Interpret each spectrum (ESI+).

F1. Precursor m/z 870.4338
x=64.9477, intensity=5 / x=67.0551, intensity=7, label=C5H7+ / x=81.0342, intensity=20, label=C5H5O+ / x=83.0861, intensity=13, label=C6H11+ / x=85.0289, intensity=6, label=C4H5O2+ / x=91.0541, intensity=5, label=C7H7+ / x=95.0498, intensity=6, label=C6H7O+ / x=95.0860, intensity=8, label=C7H11+ / x=109.1012, intensity=10, label=C8H13+ / x=111.0807, intensity=6, label=C7H11O+ / x=119.0859, intensity=7, label=C9H11+ / x=147.1168, intensity=9, label=C11H15+ / x=157.1004, intensity=11, label=C12H13+ / x=163.1120, intensity=10, label=C11H15O+ / x=175.1117, intensity=7, label=C12H15O+ / x=189.1119, intensity=9, label=C9H17O4+ / x=193.1225, intensity=72, label=C12H17O2+ / x=199.1341, intensity=9 / x=209.1179, intensity=9, label=C12H17O3+ / x=211.1328, intensity=100, label=C12H19O3+ / x=227.1276, intensity=8, label=C12H19O4+ / x=267.1595, intensity=39, label=C15H23O4+ / x=283.1535, intensity=14, label=C15H23O5+ / x=285.1695, intensity=67, label=C15H25O5+ / x=287.0857, intensity=7 / x=301.1642, intensity=83, label=C15H25O6+ / x=339.9160, intensity=7 / x=439.2696, intensity=14, label=C24H39O7+ / x=493.2812, intensity=16, label=C27H41O8+ / x=511.2898, intensity=68, label=C27H43O9+
What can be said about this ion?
Tentative composition C39H68NO20+. Retention time: 5.7 min.

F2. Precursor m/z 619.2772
x=122.0964, intensity=3 / x=164.0697, intensity=2 / x=382.2121, intensity=27, label=C22H28N3O3+ / x=408.1917, intensity=2 / x=426.2020, intensity=72, label=C23H28N3O5+ / x=452.1812, intensity=7, label=C24H26N3O6+ / x=456.2128, intensity=100, label=C24H30N3O6+ / x=482.1923, intensity=14, label=C25H28N3O7+ / x=589.2662, intensity=9, label=C32H37N4O7+ / x=619.2767, intensity=27, label=C33H39N4O8+ precursor
Which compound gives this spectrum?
Likely formula C33H38N4O8 ([M+H]+, ion C33H39N4O8+). This scan alone may not settle the call. Retention time: 5.6 min.

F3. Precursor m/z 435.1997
x=141.1286, intensity=2 / x=185.0422, intensity=20, label=C6H10NaO5+ / x=203.0522, intensity=21, label=C6H12NaO6+ / x=255.1338, intensity=5 / x=273.1455, intensity=26, label=C15H22NaO3+ / x=349.7158, intensity=3 / x=435.1985, intensity=100, label=C21H32NaO8+ precursor
What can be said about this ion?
Likely formula C21H32O8 ([M+Na]+, ion C21H32NaO8+). Retention time: 5.7 min.
Chance of each structure for C21H32O8 [M+Na]+: 13% C=C1OC2C(CCC3(C)C(OC4OC(CO)C(O)C(O)C4O)CC(=O)CC23)C1C; 5% C=C1CC2OC(=O)C(C)C2CC2C1CCC2(C)OC1OC(CO)C(O)C(O)C1O; 4% C=C1CCC2C1C1OC(=O)C(C)C1CCC2(C)OC1OC(CO)C(O)C(O)C1O; 78% none of these

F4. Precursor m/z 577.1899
x=78.9581, intensity=3 / x=123.0440, intensity=3 / x=151.0491, intensity=3 / x=163.0392, intensity=7, label=C9H7O3+ / x=293.0828, intensity=3 / x=322.2281, intensity=3 / x=323.0753, intensity=13 / x=338.0016, intensity=3 / x=345.0571, intensity=19, label=C15H14NaO8+ / x=363.0695, intensity=7 / x=392.1700, intensity=3 / x=405.0807, intensity=11 / x=449.0649, intensity=6 / x=473.1766, intensity=4 / x=491.1892, intensity=35, label=C23H32NaO10+ / x=533.1998, intensity=91, label=C25H34NaO11+ / x=577.1880, intensity=100, label=C26H34NaO13+ precursor
Annotation?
Likely formula C26H34O13 ([M+Na]+, ion C26H34NaO13+). Retention time: 5.7 min.

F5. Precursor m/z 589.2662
x=122.0970, intensity=3 / x=426.2021, intensity=100, label=C23H28N3O5+ / x=452.1800, intensity=11, label=C24H26N3O6+ / x=589.2641, intensity=14, label=C32H37N4O7+ precursor
Identity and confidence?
Tentative composition C32H37N4O7+. Retention time: 5.7 min.

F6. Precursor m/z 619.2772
x=164.0705, intensity=2 / x=382.2122, intensity=23, label=C22H28N3O3+ / x=408.1907, intensity=3 / x=426.2020, intensity=72, label=C23H28N3O5+ / x=452.1817, intensity=8, label=C24H26N3O6+ / x=456.2128, intensity=100, label=C24H30N3O6+ / x=482.1921, intensity=13, label=C25H28N3O7+ / x=589.2653, intensity=13, label=C32H37N4O7+ / x=619.2761, intensity=35, label=C33H39N4O8+ precursor
Annotation?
Likely formula C33H38N4O8 ([M+H]+, ion C33H39N4O8+). This scan alone may not settle the call. Retention time: 5.7 min.

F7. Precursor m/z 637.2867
x=188.8642, intensity=5 / x=235.1077, intensity=85, label=C12H15N2O3+ / x=248.0038, intensity=5, label=C7H6NO9+ / x=294.7803, intensity=6 / x=296.2331, intensity=6, label=C16H30N3O2+ / x=305.1130, intensity=96, label=C15H17N2O5+ / x=342.2238, intensity=6 / x=398.1718, intensity=71, label=C21H24N3O5+ / x=410.0422, intensity=5 / x=422.1701, intensity=24, label=C23H24N3O5+ / x=450.1661, intensity=13, label=C24H24N3O6+ / x=468.1764, intensity=100, label=C24H26N3O7+ / x=474.2238, intensity=33, label=C24H32N3O7+ / x=510.4306, intensity=6 / x=574.7440, intensity=8
Best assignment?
Tentative composition C33H41N4O9+. This ion alone may not settle the call. Retention time: 5.9 min.

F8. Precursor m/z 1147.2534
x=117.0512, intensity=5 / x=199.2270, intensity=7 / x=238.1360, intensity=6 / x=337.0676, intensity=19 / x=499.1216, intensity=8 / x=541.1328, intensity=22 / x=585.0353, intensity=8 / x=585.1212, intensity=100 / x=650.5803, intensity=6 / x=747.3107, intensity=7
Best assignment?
The ion is C52H52NaO28+. This ion alone may not settle the call. Much of the strong signal is not assigned to this ion. Retention time: 5.8 min.

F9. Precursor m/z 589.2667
x=426.2019, intensity=100, label=C23H28N3O5+ / x=452.1812, intensity=11, label=C24H26N3O6+ / x=589.2653, intensity=25, label=C32H37N4O7+ precursor
Identity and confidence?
Tentative composition C32H37N4O7+. Retention time: 5.7 min.

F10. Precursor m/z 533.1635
x=152.0153, intensity=2 / x=163.0394, intensity=4, label=C9H7O3+ / x=347.0750, intensity=3 / x=429.1529, intensity=7, label=C23H25O8+ / x=447.1624, intensity=39 / x=489.1729, intensity=100, label=C25H29O10+ / x=533.1623, intensity=83, label=C26H29O12+ precursor
Which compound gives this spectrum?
Tentative composition C26H29O12+. This scan alone may not settle the call. Retention time: 5.7 min.

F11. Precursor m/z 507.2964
x=74.0586, intensity=2 / x=97.1014, intensity=4, label=C7H13+ / x=105.9959, intensity=2 / x=108.1235, intensity=2 / x=164.8242, intensity=2 / x=197.8584, intensity=3 / x=199.0601, intensity=4, label=C9H11O5+ / x=221.0814, intensity=4, label=C12H13O4+ / x=223.0971, intensity=4, label=C12H15O4+ / x=282.1210, intensity=3 / x=285.1830, intensity=3 / x=291.1588, intensity=5, label=C17H23O4+ / x=303.1584, intensity=4, label=C18H23O4+ / x=305.1747, intensity=15, label=C18H25O4+ / x=315.1560, intensity=3 / x=319.1895, intensity=11, label=C19H27O4+ / x=327.9185, intensity=3 / x=333.1698, intensity=10, label=C19H25O5+ / x=381.9319, intensity=3 / x=443.7101, intensity=3 / x=471.2726, intensity=6, label=C28H39O6+ / x=489.2843, intensity=36, label=C28H41O7+ / x=507.2955, intensity=100, label=C28H43O8+ precursor
Identity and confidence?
Tentative composition C28H43O8+. This scan alone may not settle the call. Retention time: 5.8 min.

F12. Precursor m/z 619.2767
x=164.0697, intensity=2 / x=261.0865, intensity=3 / x=382.2126, intensity=23, label=C22H28N3O3+ / x=426.2016, intensity=65, label=C23H28N3O5+ / x=452.1813, intensity=9, label=C24H26N3O6+ / x=456.1485, intensity=5 / x=456.2127, intensity=100, label=C24H30N3O6+ / x=482.1911, intensity=12, label=C25H28N3O7+ / x=589.2623, intensity=14 / x=619.2750, intensity=46, label=C33H39N4O8+ precursor
Best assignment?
Likely formula C33H38N4O8 ([M+H]+, ion C33H39N4O8+). This scan alone may not settle the call. Retention time: 5.7 min.

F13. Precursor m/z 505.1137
x=68.9866, intensity=2 / x=79.9386, intensity=3 / x=95.0495, intensity=6, label=C6H7O+ / x=103.0547, intensity=3 / x=105.9091, intensity=3 / x=119.0495, intensity=29, label=C8H7O+ / x=121.0650, intensity=4, label=C8H9O+ / x=123.0443, intensity=72, label=C7H7O2+ / x=137.0235, intensity=5, label=C7H5O3+ / x=147.0441, intensity=41, label=C9H7O2+ / x=165.0547, intensity=100, label=C9H9O3+ / x=203.0340, intensity=4 / x=249.0543, intensity=12, label=C16H9O3+ / x=253.0499, intensity=6, label=C15H9O4+ / x=255.0643, intensity=3 / x=267.0653, intensity=9, label=C16H11O4+ / x=277.0503, intensity=16, label=C17H9O4+ / x=279.0655, intensity=5, label=C17H11O4+ / x=281.0451, intensity=7, label=C16H9O5+ / x=295.0601, intensity=71, label=C17H11O5+ / x=297.0760, intensity=6, label=C17H13O5+ / x=305.0444, intensity=5 / x=313.0705, intensity=18, label=C17H13O6+ / x=323.0549, intensity=64, label=C18H11O6+ / x=341.0648, intensity=20, label=C18H13O7+ / x=505.1072, intensity=5, label=C27H21O10+ precursor
What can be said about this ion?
Likely formula C27H20O10 ([M+H]+, ion C27H21O10+). Retention time: 5.8 min.

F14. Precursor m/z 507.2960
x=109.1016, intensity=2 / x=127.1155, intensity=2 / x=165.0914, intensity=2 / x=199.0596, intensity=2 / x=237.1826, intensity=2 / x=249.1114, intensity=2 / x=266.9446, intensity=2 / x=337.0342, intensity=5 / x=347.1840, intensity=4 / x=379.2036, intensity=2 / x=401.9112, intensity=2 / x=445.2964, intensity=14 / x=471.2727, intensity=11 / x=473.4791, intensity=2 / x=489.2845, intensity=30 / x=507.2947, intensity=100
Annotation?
Neutral losses: H2O to 489.2845. Candidate ion formulas, none certain: C28H43O8+ 0.78; C20H49N2O8P2+ 0.21. The first would be C28H42O8 as [M+H]+. Under C28H43O8+: assigned ions: 489.2845 C28H41O7+, 471.2727 C28H39O6+, 445.2964 C27H41O5+, 347.1840 C20H27O5+, 249.1114 C14H17O4+, 199.0596 C9H11O5+, 165.0914 C10H13O2+, 109.1016 C8H13+. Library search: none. Retention time: 5.7 min.

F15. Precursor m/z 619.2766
x=382.2124, intensity=20, label=C22H28N3O3+ / x=426.2019, intensity=63, label=C23H28N3O5+ / x=452.1814, intensity=8, label=C24H26N3O6+ / x=456.2127, intensity=100, label=C24H30N3O6+ / x=482.1933, intensity=11, label=C25H28N3O7+ / x=589.2661, intensity=9, label=C32H37N4O7+ / x=619.2761, intensity=32, label=C33H39N4O8+ precursor
Best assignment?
Likely formula C33H38N4O8 ([M+H]+, ion C33H39N4O8+). This scan alone may not settle the call. Retention time: 5.7 min.

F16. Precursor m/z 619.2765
x=164.0714, intensity=2 / x=382.2122, intensity=26, label=C22H28N3O3+ / x=408.1940, intensity=2 / x=426.2020, intensity=79, label=C23H28N3O5+ / x=452.1811, intensity=8, label=C24H26N3O6+ / x=456.2128, intensity=100, label=C24H30N3O6+ / x=482.1917, intensity=13, label=C25H28N3O7+ / x=589.2647, intensity=15, label=C32H37N4O7+ / x=619.2759, intensity=36, label=C33H39N4O8+ precursor
Best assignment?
Likely formula C33H38N4O8 ([M+H]+, ion C33H39N4O8+). This scan alone may not settle the call. Retention time: 5.7 min.

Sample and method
Species: Neoblechnum brasiliense
Mass spectrometer: Orbitrap Fusion
Material: leaf
Setting: botanical garden, adult live plants
Data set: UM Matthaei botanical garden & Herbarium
Tags: Plant peptides
